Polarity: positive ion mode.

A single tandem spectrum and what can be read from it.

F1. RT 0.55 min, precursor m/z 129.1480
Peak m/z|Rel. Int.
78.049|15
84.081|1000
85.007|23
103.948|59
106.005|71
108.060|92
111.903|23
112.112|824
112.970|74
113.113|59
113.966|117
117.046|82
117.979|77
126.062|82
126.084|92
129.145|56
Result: No confident formula. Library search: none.
